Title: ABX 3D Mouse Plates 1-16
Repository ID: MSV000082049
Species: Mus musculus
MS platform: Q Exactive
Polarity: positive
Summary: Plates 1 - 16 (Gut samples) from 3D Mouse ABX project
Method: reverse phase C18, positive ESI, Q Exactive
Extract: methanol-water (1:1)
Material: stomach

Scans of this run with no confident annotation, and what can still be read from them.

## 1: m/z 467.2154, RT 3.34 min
467.2158 ... 999 (precursor) | 86.0966 ... 311 (C5H12N+) | 70.0656 ... 147 (C4H8N+) | 110.0712 ... 92 | 84.0810 ... 41 (C5H10N+) | 72.0811 ... 39 (C4H10N+) | 84.0445 ... 34 (C4H6NO+) | 120.0813 ... 33 (C8H10N+) | 129.1021 ... 31 (C6H13N2O+) | 223.1661 ... 19 | 103.1419 ... 19 | 77.9268 ... 18
[M+Na]+ of C24H32N2O6; best candidate, uncertain: JBIR-94, COc1cc(CCC(=O)NCCCCNC(=O)CCc2ccc(O)c(OC)c2)ccc1O. Another ion of the same compound would help confirm this. (p = 0.56)

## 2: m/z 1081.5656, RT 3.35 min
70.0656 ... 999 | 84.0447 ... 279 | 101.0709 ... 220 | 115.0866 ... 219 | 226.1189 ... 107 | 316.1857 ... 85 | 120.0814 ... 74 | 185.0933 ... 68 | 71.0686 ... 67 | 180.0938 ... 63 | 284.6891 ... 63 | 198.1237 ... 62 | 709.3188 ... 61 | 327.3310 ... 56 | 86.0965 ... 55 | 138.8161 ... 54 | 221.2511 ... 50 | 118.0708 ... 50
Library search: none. No formula scored well. Small ions: 120.0814 C8H10N+, 115.0866 C5H11N2O+, 101.0709 C4H9N2O+, 86.0965 C5H12N+, 84.0447 C4H6NO+, 70.0656 C4H8N+. Commonly read as 84.0447 (glutamate or glutamine fragment), 70.0656 (proline immonium), though other structures fit.

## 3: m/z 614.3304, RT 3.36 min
70.0655 ... 999 (C4H8N+) | 86.0966 ... 637 (C5H12N+) | 226.1190 ... 564 (C10H16N3O3+) | 115.0866 ... 290 (C5H11N2O+) | 101.0711 ... 266 (C4H9N2O+) | 72.0812 ... 235 (C4H10N+) | 354.1771 ... 228 (C15H24N5O5+) | 84.0445 ... 210 (C4H6NO+) | 120.0812 ... 165 (C8H10N+) | 84.0810 ... 73 (C5H10N+) | 110.0713 ... 73 (C5H8N3+) | 129.1021 ... 70 (C6H13N2O+) | 243.1447 ... 69 (C10H19N4O3+) | 198.1239 ... 68 (C9H16N3O2+) | 129.0662 ... 67 (C5H9N2O2+) | 242.1503 ... 58 (C11H20N3O3+) | 136.0760 ... 55 (C8H10NO+) | 231.1137 ... 52 (C13H15N2O2+) | 501.2457 ... 50 (C24H33N6O6+) | 56.0501 ... 47 (C3H6N+) | 585.5956 ... 44 | 230.0581 ... 44
Ion formula probably C30H44N7O7+. Another ion of the same compound would help confirm this. (p = 0.53)

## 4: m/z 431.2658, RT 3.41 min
86.0966 ... 999 (C5H12N+) | 199.1808 ... 368 (C11H23N2O+) | 188.0708 ... 355 (C11H10NO2+) | 205.0975 ... 231 (C11H13N2O2+) | 227.1756 ... 107 (C12H23N2O2+) | 70.0655 ... 62 (C4H8N+) | 318.1818 ... 59 (C17H24N3O3+) | 120.0806 ... 36
C23H35N4O4+; most likely C23H34N4O4 as [M+H]+. No structure assigned. (p = 1.00).
Candidates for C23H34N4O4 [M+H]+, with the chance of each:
- CC(C)CC(N)C(=O)NC(CC(C)C)C(=O)NC(Cc1c[nH]c2ccccc12)C(=O)O (0.17)
- CCC(C)C(N)C(=O)NC(CC(C)C)C(=O)NC(Cc1c[nH]c2ccccc12)C(=O)O (0.12)
- CCC(C)C(NC(=O)C(N)CC(C)C)C(=O)NC(Cc1c[nH]c2ccccc12)C(=O)O (0.10)
- CCC(C)C(N)C(=O)NC(C(=O)NC(Cc1c[nH]c2ccccc12)C(=O)O)C(C)CC (0.08)
- something else (0.53)

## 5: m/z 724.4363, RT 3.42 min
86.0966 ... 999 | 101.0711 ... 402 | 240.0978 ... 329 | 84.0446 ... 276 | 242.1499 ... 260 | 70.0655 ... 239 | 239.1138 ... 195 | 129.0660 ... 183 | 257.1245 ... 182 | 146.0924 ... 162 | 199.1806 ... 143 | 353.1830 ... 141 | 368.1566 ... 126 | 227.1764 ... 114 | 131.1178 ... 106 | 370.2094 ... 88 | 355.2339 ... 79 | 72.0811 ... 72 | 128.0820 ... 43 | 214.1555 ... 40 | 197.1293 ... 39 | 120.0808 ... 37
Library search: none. No formula scored well. Small ions: 146.0924 C5H12N3O2+, 129.0660 C5H9N2O2+, 101.0711 C4H9N2O+, 86.0966 C5H12N+, 84.0446 C4H6NO+, 72.0811 C4H10N+, 70.0655 C4H8N+. Commonly read as 86.0966 (leucine or isoleucine immonium), 84.0446 (glutamate or glutamine fragment), 70.0655 (proline immonium), though other structures fit.

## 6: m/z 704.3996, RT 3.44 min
70.0655 ... 999 (C4H8N+) | 86.0968 ... 350 (C5H12N+) | 120.0810 ... 303 (C8H10N+) | 183.1499 ... 219 (C10H19N2O+) | 217.1339 ... 166 (C13H17N2O+) | 101.0710 ... 163 (C4H9N2O+) | 72.0811 ... 148 (C4H10N+) | 162.0553 ... 138 (C9H8NO2+) | 84.0446 ... 133 (C4H6NO+) | 211.1446 ... 131 (C11H19N2O2+) | 245.1291 ... 57 (C14H17N2O2+) | 332.1622 ... 57 | 216.0971 ... 56 | 242.1508 ... 52 (C11H20N3O3+) | 181.0607 ... 51 (C8H9N2O3+) | 574.4267 ... 44 | 105.0659 ... 44 (C3H9N2O2+) | 110.0717 ... 42 (C5H8N3+) | 60.0450 ... 39 | 129.1024 ... 39 | 657.5033 ... 37 | 84.0809 ... 36
[M+H]+ of C34H53N7O9; a weak lead is CC(C)CC(N)C(=O)N1CCCC1C(=O)NC(Cc1ccccc1)C(=O)NC(CO)C(=O)NC(CCC(N)=O)C(=O)NC(CC(C)C)C(=O)O or something close to it. (p = 0.56).
Candidates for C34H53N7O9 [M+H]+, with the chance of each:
- CC(C)CC(N)C(=O)N1CCCC1C(=O)NC(Cc1ccccc1)C(=O)NC(CO)C(=O)NC(CCC(N)=O)C(=O)NC(CC(C)C)C(=O)O (0.56)
- CCC(C)C(NC(=O)C(CCC(N)=O)NC(=O)C(CO)NC(=O)C(Cc1ccccc1)NC(=O)C1CCCN1C(=O)C(N)CC(C)C)C(=O)O (in silico) (0.03)
- something else (0.41)

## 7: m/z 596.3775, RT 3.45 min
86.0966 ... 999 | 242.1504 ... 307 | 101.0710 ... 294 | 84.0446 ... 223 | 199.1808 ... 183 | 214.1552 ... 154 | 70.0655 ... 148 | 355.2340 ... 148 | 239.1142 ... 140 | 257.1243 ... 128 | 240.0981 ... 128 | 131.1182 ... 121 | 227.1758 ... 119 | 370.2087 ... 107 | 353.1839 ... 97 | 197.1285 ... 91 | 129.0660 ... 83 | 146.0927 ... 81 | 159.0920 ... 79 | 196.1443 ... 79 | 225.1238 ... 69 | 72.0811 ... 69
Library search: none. No formula scored well. Small ions: 159.0920 C10H11N2+, 131.1182 C6H15N2O+, 129.0660 C5H9N2O2+, 101.0710 C4H9N2O+, 86.0966 C5H12N+, 84.0446 C4H6NO+, 72.0811 C4H10N+, 70.0655 C4H8N+. Commonly read as 86.0966 (leucine or isoleucine immonium), 84.0446 (glutamate or glutamine fragment), though other structures fit.

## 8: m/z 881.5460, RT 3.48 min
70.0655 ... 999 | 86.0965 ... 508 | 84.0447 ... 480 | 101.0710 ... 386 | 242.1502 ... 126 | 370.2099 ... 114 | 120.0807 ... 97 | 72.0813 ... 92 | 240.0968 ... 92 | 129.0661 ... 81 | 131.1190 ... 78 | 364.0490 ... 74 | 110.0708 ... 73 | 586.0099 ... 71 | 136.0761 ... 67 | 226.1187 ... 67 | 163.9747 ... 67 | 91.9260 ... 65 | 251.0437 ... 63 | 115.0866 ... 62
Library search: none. No formula scored well. Small ions: 136.0761 C8H10NO+, 129.0661 C5H9N2O2+, 120.0807 C8H10N+, 115.0866 C5H11N2O+, 110.0708 C5H8N3+, 101.0710 C4H9N2O+, 86.0965 C5H12N+, 84.0447 C4H6NO+, 72.0813 C4H10N+, 70.0655 C4H8N+. Commonly read as 86.0965 (leucine or isoleucine immonium), 84.0447 (glutamate or glutamine fragment), 70.0655 (proline immonium), though other structures fit.

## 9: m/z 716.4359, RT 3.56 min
70.0655 ... 999 (C4H8N+) | 217.1339 ... 699 (C13H17N2O+) | 245.1292 ... 638 (C14H17N2O2+) | 86.0966 ... 550 (C5H12N+) | 147.0769 ... 451 (C5H11N2O3+) | 490.2679 ... 290 (C24H36N5O6+) | 344.1976 ... 226 (C19H26N3O3+) | 246.1450 ... 225 (C10H20N3O4+) | 72.0811 ... 189 (C4H10N+) | 120.0809 ... 84 (C8H10N+) | 136.0762 ... 82 (C8H10NO+) | 130.0497 ... 79 (C5H8NO3+) | 101.0710 ... 64 (C4H9N2O+) | 110.0715 ... 64 (C5H8N3+) | 199.1814 ... 63 (C11H23N2O+) | 84.0447 ... 62 (C4H6NO+) | 219.1477 ... 55 | 316.2037 ... 49 | 203.0367 ... 39 | 586.0743 ... 38 | 138.9791 ... 36 | 103.8498 ... 35
C36H58N7O8+; most likely C36H57N7O8 as [M+H]+. No structure assigned. Class: Polypeptides. (p = 0.87)

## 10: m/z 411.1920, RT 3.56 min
177.0549 ... 999 (C10H9O3+ feruloyl acylium) | 147.0442 ... 360 (C9H7O2+ coumaroyl acylium) | 235.1443 ... 274 (C13H19N2O2+ from *NCCCCNC(=O)C=Cc1ccc(O)cc1) | 145.0286 ... 267 (C9H5O2+) | 265.1548 ... 185 (C14H21N2O3+) | 218.1178 ... 63 (C13H16NO2+ from *CCCCNC(=O)C=Cc1ccc(O)cc1) | 178.0584 ... 43 | 89.1076 ... 42 (C4H13N2+) | 72.0811 ... 42 (C4H10N+)
Likely COc1cc(C=CC(=O)NCCCCNC(=O)C=Cc2ccc(O)cc2)ccc1O (C23H26N2O5, [M+H]+). (p = 0.73).
Candidates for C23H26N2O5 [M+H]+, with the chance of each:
- COc1cc(C=CC(=O)NCCCCNC(=O)C=Cc2ccc(O)cc2)ccc1O (0.73)
- Coumaroyl feruloylputrescine, COc1cc(C=CC(=O)N(CCCCN)C(=O)C=Cc2ccc(O)cc2)ccc1O (0.04)
- something else (0.23)

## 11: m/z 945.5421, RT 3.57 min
70.0655 ... 999 (C4H8N+) | 86.0967 ... 655 (C5H12N+) | 169.0972 ... 511 (C8H13N2O2+) | 84.0445 ... 321 (C4H6NO+) | 185.1292 ... 238 (C9H17N2O2+) | 157.1339 ... 216 (C8H17N2O+) | 141.1016 ... 173 (C7H13N2O+) | 115.0866 ... 128 (C5H11N2O+) | 268.1662 ... 127 (C13H22N3O3+) | 226.1178 ... 123 | 101.0712 ... 91 (C4H9N2O+) | 129.0659 ... 89 (C5H9N2O2+) | 830.1019 ... 88 | 754.5084 ... 80 | 237.1231 ... 77 (C12H17N2O3+) | 136.0756 ... 73 (C8H10NO+) | 321.1838 ... 67 | 183.1125 ... 64 (C9H15N2O2+) | 449.2984 ... 62 | 411.8256 ... 58 | 283.8391 ... 57 | 238.2021 ... 51 (C12H24N5+)
C45H73N10O12+; most likely C45H72N10O12 as [M+H]+. No structure assigned. A better scan would help confirm this. (p = 0.79)

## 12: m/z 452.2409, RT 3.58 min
184.0735 ... 999 (C5H15NO4P+) | 104.1071 ... 867 (C5H14NO+) | 86.0966 ... 293 (C5H12N+) | 452.2425 ... 108 (precursor) | 70.0655 ... 93 (C4H8N+) | 60.0812 ... 55 (C3H10N+) | 125.0000 ... 54 (C2H6O4P+)
Ion formula probably C20H39NO8P+. (p = 0.88)

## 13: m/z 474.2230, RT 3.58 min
104.1072 ... 999 (C5H14NO+) | 415.1499 ... 432 (C17H29NaO8P+ (C3H9N lost)) | 86.0966 ... 374 (C5H12N+) | 70.0656 ... 232 (C4H8N+) | 146.9821 ... 170 (C2H5NaO4P+) | 291.1567 ... 158 (C15H24NaO4+) | 72.0812 ... 128 (C4H10N+) | 120.0808 ... 101 (C8H10N+) | 166.0866 ... 51 (C9H12NO2+) | 416.1531 ... 42
C20H38NNaO8P+; most likely C20H38NO8P as [M+Na]+. No structure assigned. Class: Glycerophospholipids. Another ion of the same compound would help confirm this. (p = 0.79)

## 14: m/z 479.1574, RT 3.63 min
70.0655 ... 999 (C4H8N+) | 479.1582 ... 792 (precursor) | 72.0811 ... 647 (C4H10N+) | 86.0966 ... 617 (C5H12N+) | 217.1342 ... 424 (C13H17N2O+) | 130.0499 ... 307 (C5H8NO3+) | 84.0446 ... 293 (C4H6NO+) | 147.0767 ... 267 (C5H11N2O3+) | 120.0811 ... 224 (C8H10N+) | 102.0554 ... 123 (C4H8NO2+) | 234.1085 ... 122 | 245.1292 ... 113 (C14H17N2O2+) | 60.0449 ... 59 (C2H6NO+) | 129.1021 ... 57 (C6H13N2O+) | 468.6909 ... 53 | 84.0809 ... 50 (C5H10N+) | 129.0656 ... 48 (C5H9N2O2+) | 88.8918 ... 45 | 58.0688 ... 40
[M+K]+ of C24H28N2O6; best candidate, uncertain: Diferuloyl putrescine, COc1cc(C=CC(=O)NCCCCNC(=O)C=Cc2ccc(O)c(OC)c2)ccc1O. Another ion of the same compound would help confirm this. (p = 0.63)

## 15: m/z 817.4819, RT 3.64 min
70.0655 ... 999 (C4H8N+) | 86.0966 ... 700 (C5H12N+) | 217.1338 ... 519 (C13H17N2O+) | 234.1087 ... 420 (C8H16N3O5+) | 478.2322 ... 415 | 227.1756 ... 310 (C12H23N2O2+) | 199.1806 ... 293 (C11H23N2O+) | 245.1286 ... 285 (C14H17N2O2+) | 120.0810 ... 252 (C8H10N+) | 147.0766 ... 189 (C5H11N2O3+) | 84.0446 ... 157 (C4H6NO+) | 101.0711 ... 139 (C4H9N2O+) | 332.1615 ... 118 | 217.0822 ... 67 (C8H13N2O5+) | 183.1496 ... 62 (C10H19N2O+) | 130.0499 ... 62 (C5H8NO3+) | 211.1441 ... 49 (C11H19N2O2+) | 60.0449 ... 45 (C2H6NO+) | 216.0979 ... 45 (C8H14N3O4+) | 403.6782 ... 35 | 235.1085 ... 33 | 381.1798 ... 33
Ion formula probably C40H65N8O10+. (p = 0.66)
